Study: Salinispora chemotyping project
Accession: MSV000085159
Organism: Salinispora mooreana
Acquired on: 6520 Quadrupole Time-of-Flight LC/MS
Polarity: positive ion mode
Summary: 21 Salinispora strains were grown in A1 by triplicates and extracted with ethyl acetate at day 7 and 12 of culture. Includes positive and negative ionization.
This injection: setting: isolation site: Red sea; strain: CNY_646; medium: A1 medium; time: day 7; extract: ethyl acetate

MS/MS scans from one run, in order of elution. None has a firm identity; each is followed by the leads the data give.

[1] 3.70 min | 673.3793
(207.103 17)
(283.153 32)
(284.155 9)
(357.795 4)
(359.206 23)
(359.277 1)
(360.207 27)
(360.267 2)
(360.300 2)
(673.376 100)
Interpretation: Candidate ion formulas, none certain: C34H57O13+ (score 0.14, explains 93%). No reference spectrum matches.

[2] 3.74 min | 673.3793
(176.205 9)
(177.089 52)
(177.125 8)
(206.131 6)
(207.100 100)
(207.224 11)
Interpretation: Candidate ion formulas, none certain: C32H58NaO13+ (score 0.23, explains 74%). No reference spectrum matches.

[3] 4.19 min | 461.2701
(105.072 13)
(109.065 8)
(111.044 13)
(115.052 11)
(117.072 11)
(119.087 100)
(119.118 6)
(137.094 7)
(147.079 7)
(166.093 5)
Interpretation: Small ions: 119.118 C5H15N2O+, 111.044 C6H7O2+, 109.065 C7H9O+. No formula scored well. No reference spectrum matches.

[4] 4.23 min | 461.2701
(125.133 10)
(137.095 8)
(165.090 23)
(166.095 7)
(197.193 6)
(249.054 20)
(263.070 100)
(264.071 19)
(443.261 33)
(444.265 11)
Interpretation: Small ions: 125.133 C9H17+. No formula scored well. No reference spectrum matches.

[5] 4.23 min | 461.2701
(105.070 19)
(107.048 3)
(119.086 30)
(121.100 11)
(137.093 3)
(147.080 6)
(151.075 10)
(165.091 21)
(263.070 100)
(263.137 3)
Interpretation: Small ions: 119.086 C9H11+, 105.070 C8H9+. No formula scored well. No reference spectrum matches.

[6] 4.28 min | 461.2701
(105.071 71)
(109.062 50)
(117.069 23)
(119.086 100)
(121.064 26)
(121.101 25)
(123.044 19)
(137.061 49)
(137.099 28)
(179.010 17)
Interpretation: Small ions: 121.101 C9H13+, 119.086 C9H11+, 117.069 C9H9+, 105.071 C8H9+. No formula scored well. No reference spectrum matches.

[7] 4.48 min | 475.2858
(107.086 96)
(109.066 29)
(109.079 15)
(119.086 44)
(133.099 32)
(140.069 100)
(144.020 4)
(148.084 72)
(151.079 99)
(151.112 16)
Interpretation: Small ions: 151.112 C10H15O+, 119.086 C9H11+, 107.086 C8H11+. No formula scored well. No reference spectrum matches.

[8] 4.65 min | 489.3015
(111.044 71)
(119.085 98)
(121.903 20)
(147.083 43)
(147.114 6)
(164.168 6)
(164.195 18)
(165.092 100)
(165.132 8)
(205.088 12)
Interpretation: Small ions: 119.085 C9H11+, 111.044 C6H7O2+. No formula scored well. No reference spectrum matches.

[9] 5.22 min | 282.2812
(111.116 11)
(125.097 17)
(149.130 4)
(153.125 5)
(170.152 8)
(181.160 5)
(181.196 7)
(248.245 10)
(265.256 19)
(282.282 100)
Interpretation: Small ions: 125.097 C8H13O+. No formula scored well. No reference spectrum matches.

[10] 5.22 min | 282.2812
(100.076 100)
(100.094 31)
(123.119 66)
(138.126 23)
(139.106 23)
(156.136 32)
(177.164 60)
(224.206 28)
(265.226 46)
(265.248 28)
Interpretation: Tentative composition C18H36NO+. Much of the strong signal is not assigned to this ion.

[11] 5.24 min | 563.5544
(107.086 87) <C8H11+>
(109.107 11)
(114.091 15) <C6H12NO+>
(149.130 16)
(151.148 100) <C11H19+>
(154.160 22)
(198.190 16)
(198.205 10)
(265.252 25) <C18H33O+>
(506.072 5)
Interpretation: Tentative composition C36H71N2O2+. Another ion of the same compound would help confirm this. Estimated probability 0.71.

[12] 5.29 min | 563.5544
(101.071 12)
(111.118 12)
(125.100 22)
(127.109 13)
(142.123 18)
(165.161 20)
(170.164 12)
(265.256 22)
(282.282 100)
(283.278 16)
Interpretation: Ion formula C36H71N2O2+; adduct and structure open. This scan alone may not settle the call. Much of the strong signal is not assigned to this ion.

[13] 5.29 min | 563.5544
(109.101 90) <C8H13+>
(109.138 4)
(111.118 100)
(135.118 47) <C10H15+>
(142.123 20) <C8H16NO+>
(167.143 45) <C11H19O+>
(167.196 8)
(167.214 4)
(247.244 29)
(380.992 3)
Interpretation: Likely formula C18H35NO ([2M+H]+, ion C36H71N2O2+). Another ion of the same compound would help confirm this. Estimated probability 0.74.

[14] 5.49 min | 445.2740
(105.073 19)
(119.086 65) <C9H11+>
(123.044 29) <C7H7O2+>
(137.096 28) <C9H13O+>
(165.090 89) <C10H13O2+>
(179.014 5)
(235.297 8)
(249.057 10)
(263.068 100) <C10H16O6P+ (loss of C13H26)>
(263.127 6)
Interpretation: Tentatively Salinipostin E, CCCCCCCCCCCCCOP1(=O)OCC2COC(=O)C2=C(CC(C)C)O1 or a related isomer (C23H41O6P, [M+H]+). Estimated probability 0.51.
Structure candidates for C23H41O6P [M+H]+, most likely first: Salinipostin C, CCCCCCCCCCCCCOP1(=O)OCC2COC(=O)C2=C(CCCC)O1 0.24; Salinipostin E, CCCCCCCCCCCCCOP1(=O)OCC2COC(=O)C2=C(CC(C)C)O1 0.24; none of these 0.52

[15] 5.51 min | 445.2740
(105.035 15)
(107.084 10) <C8H11+>
(119.084 7)
(124.086 11)
(137.096 14) <C9H13O+>
(151.077 16)
(165.093 26)
(179.014 32)
(249.052 15) <C9H14O6P+ (loss of C14H28)>
(263.069 100) <C10H16O6P+ (loss of C13H26)>
Interpretation: Tentatively Salinipostin E, CCCCCCCCCCCCCOP1(=O)OCC2COC(=O)C2=C(CC(C)C)O1 or a related isomer (C23H41O6P, [M+H]+). Class: Lactones. Estimated probability 0.50.
Structure candidates for C23H41O6P [M+H]+, most likely first: Salinipostin C, CCCCCCCCCCCCCOP1(=O)OCC2COC(=O)C2=C(CCCC)O1 0.30; Salinipostin E, CCCCCCCCCCCCCOP1(=O)OCC2COC(=O)C2=C(CC(C)C)O1 0.27; Salinipostin G, CCCCCCCCCCCCCCOP1(=O)OCC2COC(=O)C2=C(CCC)O1 0.03; none of these 0.40
